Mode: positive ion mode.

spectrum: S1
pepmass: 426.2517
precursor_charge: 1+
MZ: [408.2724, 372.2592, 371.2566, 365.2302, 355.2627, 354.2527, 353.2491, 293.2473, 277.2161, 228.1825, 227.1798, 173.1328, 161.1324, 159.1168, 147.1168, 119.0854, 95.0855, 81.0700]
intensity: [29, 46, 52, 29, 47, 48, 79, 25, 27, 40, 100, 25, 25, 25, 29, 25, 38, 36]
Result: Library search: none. No formula scored well. Low-mass fragments fit 173.1328 C13H17+, 161.1324 C12H17+, 159.1168 C12H15+, 147.1168 C11H15+, 119.0854 C9H11+, 95.0855 C7H11+, 81.0700 C6H9+. Eluted at 4.4 min.

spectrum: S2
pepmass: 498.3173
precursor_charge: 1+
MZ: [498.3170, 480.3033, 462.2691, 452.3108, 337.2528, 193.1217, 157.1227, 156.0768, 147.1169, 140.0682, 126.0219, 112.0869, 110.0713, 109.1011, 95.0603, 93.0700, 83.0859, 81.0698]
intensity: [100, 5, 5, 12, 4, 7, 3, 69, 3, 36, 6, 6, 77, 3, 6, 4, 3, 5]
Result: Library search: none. No formula scored well. Precursor loses CH2O2 to 452.3108. Low-mass fragments fit 156.0768 C6H10N3O2+, 112.0869 C5H10N3+, 110.0713 C5H8N3+, 95.0603 C5H7N2+, 93.0700 C7H9+, 81.0698 C6H9+. Eluted at 4.1 min.

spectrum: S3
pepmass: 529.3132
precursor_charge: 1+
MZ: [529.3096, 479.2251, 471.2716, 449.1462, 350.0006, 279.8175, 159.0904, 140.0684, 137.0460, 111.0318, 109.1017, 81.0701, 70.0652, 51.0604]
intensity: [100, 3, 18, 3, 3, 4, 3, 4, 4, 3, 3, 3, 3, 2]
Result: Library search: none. No formula scored well. Low-mass fragments fit 137.0460 C5H5N4O+, 109.1017 C8H13+, 81.0701 C6H9+, 70.0652 C4H8N+. Eluted at 4.2 min.

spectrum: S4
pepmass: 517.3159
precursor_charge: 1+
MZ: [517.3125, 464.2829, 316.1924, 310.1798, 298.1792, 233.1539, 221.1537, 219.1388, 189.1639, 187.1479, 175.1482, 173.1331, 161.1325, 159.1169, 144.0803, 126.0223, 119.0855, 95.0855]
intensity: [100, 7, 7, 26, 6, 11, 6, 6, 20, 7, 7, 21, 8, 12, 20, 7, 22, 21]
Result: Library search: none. No formula scored well. Low-mass fragments fit 173.1331 C13H17+, 161.1325 C12H17+, 159.1169 C12H15+, 144.0803 C10H10N+, 119.0855 C9H11+, 95.0855 C7H11+. Eluted at 4.3 min.

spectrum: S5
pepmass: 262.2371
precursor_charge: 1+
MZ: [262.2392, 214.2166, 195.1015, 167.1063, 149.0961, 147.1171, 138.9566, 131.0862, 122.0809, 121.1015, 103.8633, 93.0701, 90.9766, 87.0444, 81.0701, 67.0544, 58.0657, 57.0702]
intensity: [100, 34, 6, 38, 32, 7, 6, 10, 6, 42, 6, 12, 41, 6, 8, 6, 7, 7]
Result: Ion formula C14H32NO3+; adduct and structure open. A better scan would help confirm this. Eluted at 4.4 min.

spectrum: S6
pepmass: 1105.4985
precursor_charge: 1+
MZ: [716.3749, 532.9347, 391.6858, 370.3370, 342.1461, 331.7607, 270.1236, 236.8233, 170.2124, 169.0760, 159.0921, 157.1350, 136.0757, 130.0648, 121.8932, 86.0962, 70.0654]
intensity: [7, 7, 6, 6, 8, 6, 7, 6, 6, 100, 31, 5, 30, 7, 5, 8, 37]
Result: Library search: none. No formula scored well. Low-mass fragments fit 159.0921 C10H11N2+, 136.0757 C8H10NO+, 130.0648 C9H8N+, 86.0962 C5H12N+, 70.0654 C4H8N+. Eluted at 4.3 min.

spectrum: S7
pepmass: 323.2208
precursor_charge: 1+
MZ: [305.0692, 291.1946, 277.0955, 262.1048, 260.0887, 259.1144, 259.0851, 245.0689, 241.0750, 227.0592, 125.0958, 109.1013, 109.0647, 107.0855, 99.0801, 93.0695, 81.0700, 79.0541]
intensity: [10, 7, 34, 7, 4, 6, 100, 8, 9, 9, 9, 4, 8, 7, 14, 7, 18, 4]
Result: Ion formula C19H31O4+; adduct and structure open. A better scan would help confirm this. Much of the strong signal is not assigned to this ion. Eluted at 4.1 min.

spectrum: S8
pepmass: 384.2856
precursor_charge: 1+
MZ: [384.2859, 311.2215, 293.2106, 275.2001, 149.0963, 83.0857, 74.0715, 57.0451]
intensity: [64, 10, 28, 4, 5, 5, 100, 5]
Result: Ion formula probably C20H38N3O4+. Eluted at 4.3 min.
Annotated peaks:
- 57.0451 = C2H5N2+
- 83.0857 = C6H11+
- 149.0963 = C10H13O+
- 275.2001 = C18H27O2+
- 293.2106 = C18H29O3+ (C2H9N3O lost)
- 311.2215 = C18H31O4+ (C2H7N3 lost)
- 384.2859 = C20H38N3O4+ (precursor)

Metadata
Organism or sample type: Mus musculus
Acquired on: Q Exactive
Preparation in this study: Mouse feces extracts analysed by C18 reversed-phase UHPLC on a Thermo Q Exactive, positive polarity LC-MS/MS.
Genotype: ob/ob leptin-deficient
Material: feces
Medium: normal chow diet
Study: SEED - Fpr1
Tags: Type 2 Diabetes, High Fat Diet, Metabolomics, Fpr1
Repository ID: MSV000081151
